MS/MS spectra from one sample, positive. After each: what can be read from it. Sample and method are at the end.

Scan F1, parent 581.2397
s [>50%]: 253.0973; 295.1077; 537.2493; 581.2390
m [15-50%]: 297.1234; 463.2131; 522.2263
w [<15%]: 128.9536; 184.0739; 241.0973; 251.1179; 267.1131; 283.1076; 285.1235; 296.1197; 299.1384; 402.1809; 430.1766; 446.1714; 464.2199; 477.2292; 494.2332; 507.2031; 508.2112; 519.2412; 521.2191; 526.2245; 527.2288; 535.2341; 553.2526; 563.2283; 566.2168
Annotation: C33H33N4O6+; most likely C33H32N4O6 as [M+H]+. No structure assigned. Class: Tetrapyrroles and derivatives. tR 168 s.
Peak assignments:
  251.1179 C16H15N2O+
  253.0973 C15H13N2O2+
  283.1076 C16H15N2O3+
  295.1077 C17H15N2O3+
  297.1234 C17H17N2O3+
  299.1384 C17H19N2O3+
  402.1809 C24H24N3O3+
  430.1766 C25H24N3O4+
  463.2131 C29H27N4O2+
  507.2031 C30H27N4O4+ (loss of C3H6O2)
  508.2112 C32H30NO5+ (loss of CH3N3O)
  521.2191 C31H29N4O4+ (loss of C2H4O2)
  527.2288 C30H31N4O5+ (loss of C3H2O)
  535.2341 C32H31N4O4+ (loss of CH2O2)
  537.2493 C32H33N4O4+ (loss of CO2)
  563.2283 C33H31N4O5+ (loss of H2O)
  581.2390 precursor

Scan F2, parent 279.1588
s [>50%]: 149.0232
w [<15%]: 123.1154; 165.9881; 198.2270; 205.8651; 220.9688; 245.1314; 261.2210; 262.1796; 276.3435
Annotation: C16H23O4+; most likely C16H22O4 as [M+H]+. No structure assigned. Class: Benzene and substituted derivatives. This scan alone may not settle the call. tR 190 s.
Peak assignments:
  149.0232 C8H5O3+
Structure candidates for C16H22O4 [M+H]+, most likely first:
  Dibutyl phthalate, CCCCOC(=O)c1ccccc1C(=O)OCCCC (0.27)
  Diisobutyl phthalate, CC(C)COC(=O)c1ccccc1C(=O)OCC(C)C (0.05)
  Octyl hydrogen phthalate, CCCCCCCCOC(=O)c1ccccc1C(=O)O (0.04)
  something else (0.64)

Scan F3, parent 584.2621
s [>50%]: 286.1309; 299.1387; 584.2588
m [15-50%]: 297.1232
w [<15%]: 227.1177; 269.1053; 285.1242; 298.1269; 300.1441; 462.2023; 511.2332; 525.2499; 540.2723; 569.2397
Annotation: Formula candidates: C27H42N3O9S+ (score 0.20, explains 98%). tR 183 s.

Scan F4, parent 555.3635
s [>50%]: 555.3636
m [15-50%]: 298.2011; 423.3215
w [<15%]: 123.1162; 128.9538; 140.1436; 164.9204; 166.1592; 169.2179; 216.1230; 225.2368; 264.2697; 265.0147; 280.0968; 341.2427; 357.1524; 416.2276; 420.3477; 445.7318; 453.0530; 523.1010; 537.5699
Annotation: Losses from the precursor: C5H8O4 to 423.3215. By mass alone: 166.1592 C11H20N+, 140.1436 C9H18N+, 123.1162 C9H15+. Formula candidates: C29H51N2O8+ (score 0.21, explains 74%). tR 214 s.

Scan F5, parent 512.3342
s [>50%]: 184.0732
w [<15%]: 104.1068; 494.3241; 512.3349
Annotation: Tentatively the lipid LPC 16:0;O (C24H50NO8P, [M+H]+). tR 209 s.
Peak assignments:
  104.1068 C5H14NO+
  184.0732 C5H15NO4P+
  494.3241 C24H49NO7P+ (loss of H2O)
  512.3349 precursor

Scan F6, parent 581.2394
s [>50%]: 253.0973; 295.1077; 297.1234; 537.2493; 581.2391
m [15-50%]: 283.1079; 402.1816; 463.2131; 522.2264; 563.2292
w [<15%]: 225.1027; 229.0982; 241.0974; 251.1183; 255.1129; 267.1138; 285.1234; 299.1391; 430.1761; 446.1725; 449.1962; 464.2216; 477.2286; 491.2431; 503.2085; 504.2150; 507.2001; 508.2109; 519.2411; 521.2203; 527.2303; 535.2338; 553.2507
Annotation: C33H33N4O6+; most likely C33H32N4O6 as [M+H]+. No structure assigned. tR 179 s.
Peak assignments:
  241.0974 C14H13N2O2+
  251.1183 C16H15N2O+
  253.0973 C15H13N2O2+
  283.1079 C16H15N2O3+
  295.1077 C17H15N2O3+
  297.1234 C17H17N2O3+
  299.1391 C17H19N2O3+
  402.1816 C24H24N3O3+
  430.1761 C25H24N3O4+
  463.2131 C29H27N4O2+
  464.2216 C31H30NO3+
  508.2109 C32H30NO5+ (loss of CH3N3O)
  535.2338 C32H31N4O4+ (loss of CH2O2)
  537.2493 C32H33N4O4+ (loss of CO2)
  563.2292 C33H31N4O5+ (loss of H2O)
  581.2391 precursor
Structure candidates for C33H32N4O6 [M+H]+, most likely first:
  C#CC1=C(C)C(=O)NC1=Cc1[nH]c(C=C2N=C(C=C3NC(=O)C(C=C)=C3C)C(C)=C2CCC(=O)O)c(CCC(=O)O)c1C (in silico) (0.07)
  C=CC1=C(C)C(=Cc2[nH]c(C=C3NC(=O)C(C=CC(=O)O)=C3C)c(C)c2C=C)N=C1C=C1NC(=O)C(CCC(=O)O)=C1C (in silico) (0.03)
  something else (0.90)

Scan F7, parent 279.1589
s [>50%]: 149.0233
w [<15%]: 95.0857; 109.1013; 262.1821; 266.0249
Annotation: [M+H]+ of C16H22O4; a weak lead is Dibutyl phthalate, CCCCOC(=O)c1ccccc1C(=O)OCCCC or something close to it. Class: Benzene and substituted derivatives. tR 181 s.
Peak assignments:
  149.0233 C8H5O3+
Structure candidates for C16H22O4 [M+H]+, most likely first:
  Dibutyl phthalate, CCCCOC(=O)c1ccccc1C(=O)OCCCC (0.52)
  Diisobutyl phthalate, CC(C)COC(=O)c1ccccc1C(=O)OCC(C)C (0.07)
  MEHP, CCCCC(CC)COC(=O)c1ccccc1C(=O)O (0.05)
  something else (0.36)

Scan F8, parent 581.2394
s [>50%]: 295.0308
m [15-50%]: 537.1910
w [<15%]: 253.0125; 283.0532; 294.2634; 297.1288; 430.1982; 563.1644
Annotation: Tentative composition C33H33N4O6+. This scan alone may not settle the call. Some main peaks are unassigned, so the spectrum may be mixed. tR 180 s.

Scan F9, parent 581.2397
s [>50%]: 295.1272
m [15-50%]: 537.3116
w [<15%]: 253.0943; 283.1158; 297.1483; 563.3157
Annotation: Tentative composition C33H33N4O6+. This scan alone may not settle the call. tR 169 s.

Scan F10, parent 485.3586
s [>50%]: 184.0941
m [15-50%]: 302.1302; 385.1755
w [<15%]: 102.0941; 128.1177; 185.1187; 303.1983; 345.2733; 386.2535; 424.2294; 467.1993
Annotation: Tentative composition C26H49N2O6+. This scan alone may not settle the call. Some main peaks are unassigned, so the spectrum may be mixed. tR 206 s.

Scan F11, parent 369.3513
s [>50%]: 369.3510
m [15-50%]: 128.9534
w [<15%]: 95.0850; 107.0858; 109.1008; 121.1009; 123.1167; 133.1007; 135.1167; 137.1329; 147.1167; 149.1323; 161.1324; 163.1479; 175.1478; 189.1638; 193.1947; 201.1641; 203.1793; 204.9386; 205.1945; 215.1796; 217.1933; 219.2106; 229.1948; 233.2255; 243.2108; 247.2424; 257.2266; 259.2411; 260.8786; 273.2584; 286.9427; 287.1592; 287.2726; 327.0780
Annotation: [M+H-H2O]+ of C27H46O; best candidate, uncertain: Cholesterol, CC(C)CCCC(C)C1CCC2C3CC=C4CC(O)CCC4(C)C3CCC12C. tR 210 s.
Peak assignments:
  95.0850 C7H11+
  107.0858 C8H11+
  109.1008 C8H13+
  121.1009 C9H13+
  123.1167 C9H15+
  133.1007 C10H13+
  135.1167 C10H15+
  137.1329 C10H17+
  147.1167 C11H15+
  149.1323 C11H17+
  161.1324 C12H17+
  163.1479 C12H19+
  175.1478 C13H19+
  189.1638 C14H21+
  193.1947 C14H25+
  201.1641 C15H21+
  203.1793 C15H23+
  205.1945 C15H25+
  215.1796 C16H23+
  219.2106 C16H27+
  229.1948 C17H25+
  233.2255 C17H29+
  243.2108 C18H27+
  247.2424 C18H31+
  257.2266 C19H29+
  259.2411 C19H31+
  273.2584 C20H33+ (loss of C7H12)
  287.2726 C21H35+ (loss of C6H10)
  369.3510 precursor
Structure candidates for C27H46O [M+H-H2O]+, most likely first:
  Cholesterol, CC(C)CCCC(C)C1CCC2C3CC=C4CC(O)CCC4(C)C3CCC12C (0.59)
  something else (0.41)

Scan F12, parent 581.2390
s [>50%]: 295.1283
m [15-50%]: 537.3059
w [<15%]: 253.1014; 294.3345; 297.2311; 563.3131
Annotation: Tentative composition C33H33N4O6+. Class: Tetrapyrroles and derivatives. This scan alone may not settle the call. tR 158 s.
Peak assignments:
  253.1014 C20H13+
  295.1283 C14H19N2O5+

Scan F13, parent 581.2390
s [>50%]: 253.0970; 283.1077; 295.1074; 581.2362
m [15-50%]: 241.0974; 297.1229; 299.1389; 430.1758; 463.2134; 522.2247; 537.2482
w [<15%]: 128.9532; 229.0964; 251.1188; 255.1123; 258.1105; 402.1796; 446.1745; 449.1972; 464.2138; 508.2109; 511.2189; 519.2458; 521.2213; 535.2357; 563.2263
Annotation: C33H33N4O6+; most likely C33H32N4O6 as [M+H]+. No structure assigned. Class: Tetrapyrroles and derivatives. tR 192 s.
Peak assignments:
  241.0974 C14H13N2O2+
  253.0970 C15H13N2O2+
  283.1077 C16H15N2O3+
  295.1074 C17H15N2O3+
  297.1229 C17H17N2O3+
  299.1389 C17H19N2O3+
  402.1796 C24H24N3O3+
  430.1758 C25H24N3O4+
  446.1745 C30H24NO3+
  449.1972 C28H25N4O2+
  463.2134 C29H27N4O2+
  508.2109 C32H30NO5+ (loss of CH3N3O)
  522.2247 C31H30N4O4+•
  537.2482 C32H33N4O4+ (loss of CO2)
  563.2263 C33H31N4O5+ (loss of H2O)
  581.2362 precursor
Structure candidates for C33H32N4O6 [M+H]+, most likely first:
  C#CC1=C(C)C(=O)NC1=Cc1[nH]c(C=C2N=C(C=C3NC(=O)C(C=C)=C3C)C(C)=C2CCC(=O)O)c(CCC(=O)O)c1C (in silico) (0.07)
  C=CC1=C(C)C(=Cc2[nH]c(C=C3NC(=O)C(C=CC(=O)O)=C3C)c(C)c2C=C)N=C1C=C1NC(=O)C(CCC(=O)O)=C1C (in silico) (0.03)
  something else (0.90)

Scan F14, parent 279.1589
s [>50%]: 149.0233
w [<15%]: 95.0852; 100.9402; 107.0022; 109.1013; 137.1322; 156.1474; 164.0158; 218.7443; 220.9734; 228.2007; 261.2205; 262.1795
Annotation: C16H23O4+; most likely C16H22O4 as [M+H]+. No structure assigned. Class: Benzene and substituted derivatives. tR 201 s.
Peak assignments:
  95.0852 C7H11+
  109.1013 C8H13+
  149.0233 C8H5O3+
Structure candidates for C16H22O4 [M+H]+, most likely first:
  Dibutyl phthalate, CCCCOC(=O)c1ccccc1C(=O)OCCCC (0.30)
  Diisobutyl phthalate, CC(C)COC(=O)c1ccccc1C(=O)OCC(C)C (0.11)
  MEHP, CCCCC(CC)COC(=O)c1ccccc1C(=O)O (0.08)
  Octyl hydrogen phthalate, CCCCCCCCOC(=O)c1ccccc1C(=O)O (0.05)
  something else (0.46)

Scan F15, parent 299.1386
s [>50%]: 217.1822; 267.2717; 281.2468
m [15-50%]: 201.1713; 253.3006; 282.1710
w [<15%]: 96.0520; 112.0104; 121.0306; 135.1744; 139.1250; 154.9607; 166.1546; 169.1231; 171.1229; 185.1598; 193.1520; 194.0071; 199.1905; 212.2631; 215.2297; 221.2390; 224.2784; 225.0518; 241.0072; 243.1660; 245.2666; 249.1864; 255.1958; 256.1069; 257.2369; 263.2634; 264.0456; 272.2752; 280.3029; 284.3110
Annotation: Tentative composition C17H19N2O3+. This scan alone may not settle the call. Some main peaks are unassigned, so the spectrum may be mixed. tR 160 s.

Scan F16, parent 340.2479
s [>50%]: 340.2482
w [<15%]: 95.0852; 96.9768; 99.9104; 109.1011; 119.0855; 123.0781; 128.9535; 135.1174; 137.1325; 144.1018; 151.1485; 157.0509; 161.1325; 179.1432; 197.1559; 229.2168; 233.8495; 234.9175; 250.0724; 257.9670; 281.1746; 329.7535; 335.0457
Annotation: Tentative composition C19H34NO4+. Class: Fatty Acyls. tR 216 s.
Peak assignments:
  95.0852 C7H11+
  109.1011 C8H13+
  119.0855 C9H11+
  135.1174 C10H15+
  137.1325 C10H17+
  144.1018 C7H14NO2+
  151.1485 C11H19+
  161.1325 C12H17+
  179.1432 C12H19O+
  229.2168 C14H29O2+
  281.1746 C16H25O4+ (loss of C3H9N)
  340.2482 precursor

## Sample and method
Source: Homo sapiens
MS platform: LTQ Velos ETD
Material: blood plasma
Clinical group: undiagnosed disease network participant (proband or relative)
Method: LC-MS/MS lipidomics positive mode
Title: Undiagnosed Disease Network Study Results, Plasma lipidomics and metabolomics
